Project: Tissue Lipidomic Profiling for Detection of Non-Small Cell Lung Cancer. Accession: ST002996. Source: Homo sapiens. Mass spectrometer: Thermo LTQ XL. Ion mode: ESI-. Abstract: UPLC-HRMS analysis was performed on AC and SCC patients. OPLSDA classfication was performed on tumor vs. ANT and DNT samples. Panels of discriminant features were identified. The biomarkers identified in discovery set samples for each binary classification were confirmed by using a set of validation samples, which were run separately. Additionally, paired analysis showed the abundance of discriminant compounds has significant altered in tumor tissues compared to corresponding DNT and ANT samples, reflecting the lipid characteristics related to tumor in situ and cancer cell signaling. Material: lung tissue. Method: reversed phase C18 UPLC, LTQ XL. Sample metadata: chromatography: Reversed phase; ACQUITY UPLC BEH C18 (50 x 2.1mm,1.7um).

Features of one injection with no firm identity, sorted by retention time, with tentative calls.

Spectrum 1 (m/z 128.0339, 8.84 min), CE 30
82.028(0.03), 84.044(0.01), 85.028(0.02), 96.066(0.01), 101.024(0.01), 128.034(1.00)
Mass differences fit HCN to 101.024, HNCO to 85.028, CO2 to 84.044, CH2O2 to 82.028. No formula scored well. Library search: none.

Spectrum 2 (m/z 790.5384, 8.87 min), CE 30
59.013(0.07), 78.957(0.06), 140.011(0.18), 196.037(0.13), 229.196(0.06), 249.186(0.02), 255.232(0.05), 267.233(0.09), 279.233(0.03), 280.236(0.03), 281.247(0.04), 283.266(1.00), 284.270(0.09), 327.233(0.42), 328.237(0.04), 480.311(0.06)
The ion is C45H77NO8P-.

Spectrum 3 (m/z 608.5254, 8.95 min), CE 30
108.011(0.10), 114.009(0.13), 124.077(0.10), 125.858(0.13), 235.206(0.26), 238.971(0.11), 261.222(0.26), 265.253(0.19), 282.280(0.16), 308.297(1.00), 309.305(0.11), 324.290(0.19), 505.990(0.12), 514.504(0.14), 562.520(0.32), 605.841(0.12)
The ion is C37H70NO5-.

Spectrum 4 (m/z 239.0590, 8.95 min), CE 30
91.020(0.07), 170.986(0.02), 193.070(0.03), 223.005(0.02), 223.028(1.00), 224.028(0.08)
Candidate ion formulas, none certain: C8H15O6S- 0.10. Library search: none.

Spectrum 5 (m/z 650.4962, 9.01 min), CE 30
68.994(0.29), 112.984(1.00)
Best ion formula, uncertain: C36H69NNaO7-. This ion alone may not settle the call.

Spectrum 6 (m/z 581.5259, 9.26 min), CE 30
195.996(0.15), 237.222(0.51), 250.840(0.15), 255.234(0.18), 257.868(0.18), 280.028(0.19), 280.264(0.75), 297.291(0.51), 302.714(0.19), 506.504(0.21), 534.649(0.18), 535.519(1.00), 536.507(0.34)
Best ion formula, uncertain: C35H69N2O4-. Estimated probability 0.77.
Peaks: 237.222 C16H29O-; 280.264 C18H34NO-; 297.291 C18H37N2O-; 535.519 C34H67N2O2- (CH2O2 lost)

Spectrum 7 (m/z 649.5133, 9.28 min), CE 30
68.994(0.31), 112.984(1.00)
Best ion formula, uncertain: C36H70N2NaO6-. This ion alone may not settle the call.

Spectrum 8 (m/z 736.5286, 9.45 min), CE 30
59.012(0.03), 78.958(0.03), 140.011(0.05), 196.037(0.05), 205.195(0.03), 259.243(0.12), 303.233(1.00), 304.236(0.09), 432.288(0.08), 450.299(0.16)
Best ion formula, uncertain: C42H75NO7P-.
Peaks: 196.037 C5H11NO5P-; 259.243 C19H31-; 303.233 C20H31O2-; 432.288 C22H43NO5P-; 450.299 C22H45NO6P-

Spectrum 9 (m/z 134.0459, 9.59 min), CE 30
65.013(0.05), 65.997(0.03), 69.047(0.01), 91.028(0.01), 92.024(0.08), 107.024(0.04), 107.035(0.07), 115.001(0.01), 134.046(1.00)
Mass differences fit HCN to 107.035. Fragments with one fitting formula: 107.035 C3H7O4-. No formula scored well. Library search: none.

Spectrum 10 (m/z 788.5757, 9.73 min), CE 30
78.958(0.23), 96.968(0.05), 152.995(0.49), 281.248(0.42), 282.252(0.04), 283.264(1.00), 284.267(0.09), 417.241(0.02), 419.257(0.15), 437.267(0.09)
Ion C43H83NO9P-, likely [M-H]- of C43H84NO9P; structure open. Likely class: Glycerophospholipids. Estimated probability 0.78. The spectrum may be mixed.
Peaks: 152.995 C3H6O5P-; 281.248 C18H33O2-; 283.264 C18H35O2-; 419.257 C21H40O6P-; 437.267 C21H42O7P-

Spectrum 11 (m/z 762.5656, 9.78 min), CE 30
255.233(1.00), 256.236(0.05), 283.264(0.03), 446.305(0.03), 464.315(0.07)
Ion C41H81NO9P-, likely [M+HCOO]- of C40H80NO7P; structure open. Likely class: Glycerophospholipids. Estimated probability 0.83.
Peaks: 255.233 C16H31O2-; 464.315 C23H47NO6P-

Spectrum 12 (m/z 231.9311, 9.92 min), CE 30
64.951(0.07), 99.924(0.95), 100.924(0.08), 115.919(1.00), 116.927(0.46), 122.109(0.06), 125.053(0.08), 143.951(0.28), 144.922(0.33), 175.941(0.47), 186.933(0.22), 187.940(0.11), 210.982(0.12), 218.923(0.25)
Likely inorganic or metal-containing ion. Estimated probability 0.80.

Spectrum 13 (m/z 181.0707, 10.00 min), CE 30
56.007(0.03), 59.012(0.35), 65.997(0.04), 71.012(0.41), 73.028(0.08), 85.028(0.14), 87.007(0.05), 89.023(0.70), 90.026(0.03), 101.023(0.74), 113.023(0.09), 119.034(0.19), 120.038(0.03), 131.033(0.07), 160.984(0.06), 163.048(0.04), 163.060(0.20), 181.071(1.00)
Best ion formula, uncertain: C6H13O6-. The call may need more than this one scan.

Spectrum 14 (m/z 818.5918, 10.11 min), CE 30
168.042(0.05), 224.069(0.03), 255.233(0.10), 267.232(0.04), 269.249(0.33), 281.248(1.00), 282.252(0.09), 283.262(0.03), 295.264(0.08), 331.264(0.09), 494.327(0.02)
Tentatively the lipid PC 35:1 (C43H84NO8P, [M+HCOO]-). Estimated probability 0.56.
Peaks: 168.042 C4H11NO4P-; 255.233 C16H31O2-; 267.232 C17H31O2-; 269.249 C17H33O2-; 281.248 C18H33O2-; 295.264 C19H35O2-; 331.264 C22H35O2-

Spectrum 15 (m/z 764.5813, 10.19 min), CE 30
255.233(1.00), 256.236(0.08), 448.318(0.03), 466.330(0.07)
Ion C41H83NO9P-, likely [M+HCOO]- of C40H82NO7P; structure open. Likely class: Glycerophospholipids. Estimated probability 0.96.
Peaks: 255.233 C16H31O2-; 466.330 C23H49NO6P-

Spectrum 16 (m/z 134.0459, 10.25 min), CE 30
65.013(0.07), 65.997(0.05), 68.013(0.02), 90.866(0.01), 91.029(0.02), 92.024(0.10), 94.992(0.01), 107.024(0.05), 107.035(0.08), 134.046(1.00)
Best ion formula, uncertain: C4H8NO4-. May be an in-source fragment.

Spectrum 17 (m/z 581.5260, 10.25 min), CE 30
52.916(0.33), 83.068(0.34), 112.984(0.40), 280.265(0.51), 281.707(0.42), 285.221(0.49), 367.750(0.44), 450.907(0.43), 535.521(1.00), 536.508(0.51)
Best ion formula, uncertain: C35H69N2O4-.

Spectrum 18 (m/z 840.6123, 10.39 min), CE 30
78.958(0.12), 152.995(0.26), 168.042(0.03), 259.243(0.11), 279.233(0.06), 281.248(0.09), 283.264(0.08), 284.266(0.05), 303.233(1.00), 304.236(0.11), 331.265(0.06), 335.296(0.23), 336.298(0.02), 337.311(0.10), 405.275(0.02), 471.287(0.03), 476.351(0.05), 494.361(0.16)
Tentatively the lipid PC O-38:4 (C46H86NO7P, [M+HCOO]-). Estimated probability 0.61.
Peaks: 259.243 C19H31-; 279.233 C18H31O2-; 281.248 C18H33O2-; 283.264 C18H35O2-; 303.233 C20H31O2-; 331.265 C22H35O2-; 335.296 C22H39O2-; 337.311 C22H41O2-; 476.351 C25H51NO5P-; 494.361 C25H53NO6P-

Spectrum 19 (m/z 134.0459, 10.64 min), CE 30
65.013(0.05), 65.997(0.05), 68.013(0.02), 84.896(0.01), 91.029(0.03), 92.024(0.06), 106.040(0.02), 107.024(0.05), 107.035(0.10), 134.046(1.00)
Mass differences fit HCN to 107.035. Fragments with one fitting formula: 107.035 C3H7O4-. No formula scored well. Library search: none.

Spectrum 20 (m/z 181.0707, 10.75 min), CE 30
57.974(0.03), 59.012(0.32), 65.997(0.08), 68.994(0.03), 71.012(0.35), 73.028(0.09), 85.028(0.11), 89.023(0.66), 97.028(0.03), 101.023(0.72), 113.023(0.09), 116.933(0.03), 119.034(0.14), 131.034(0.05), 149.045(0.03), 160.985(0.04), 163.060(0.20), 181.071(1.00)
Best ion formula, uncertain: C6H13O6-. The call may need more than this one scan.

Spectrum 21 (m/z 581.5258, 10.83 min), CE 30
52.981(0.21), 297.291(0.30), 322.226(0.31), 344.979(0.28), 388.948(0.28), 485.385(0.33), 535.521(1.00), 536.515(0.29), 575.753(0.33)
Best ion formula, uncertain: C35H69N2O4-. Much of the strong signal is not assigned to this ion.

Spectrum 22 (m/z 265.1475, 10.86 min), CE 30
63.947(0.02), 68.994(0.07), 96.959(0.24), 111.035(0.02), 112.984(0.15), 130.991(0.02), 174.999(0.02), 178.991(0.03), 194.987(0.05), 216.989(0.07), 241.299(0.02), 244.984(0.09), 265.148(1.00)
The ion is C12H25O4S-.

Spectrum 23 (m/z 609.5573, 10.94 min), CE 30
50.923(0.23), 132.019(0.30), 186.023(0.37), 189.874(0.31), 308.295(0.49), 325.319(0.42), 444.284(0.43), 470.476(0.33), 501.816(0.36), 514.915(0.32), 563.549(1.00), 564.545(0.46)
Best ion formula, uncertain: C37H73N2O4-.

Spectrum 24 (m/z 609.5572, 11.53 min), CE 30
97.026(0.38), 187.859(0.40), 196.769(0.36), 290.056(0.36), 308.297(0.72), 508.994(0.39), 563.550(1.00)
Best ion formula, uncertain: C37H73N2O4-.

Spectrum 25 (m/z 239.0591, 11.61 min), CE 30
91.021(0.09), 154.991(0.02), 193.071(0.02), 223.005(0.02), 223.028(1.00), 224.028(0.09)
Candidate ion formulas, none certain: C8H15O6S- 0.41; C11H12ClN2O2- 0.12. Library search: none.
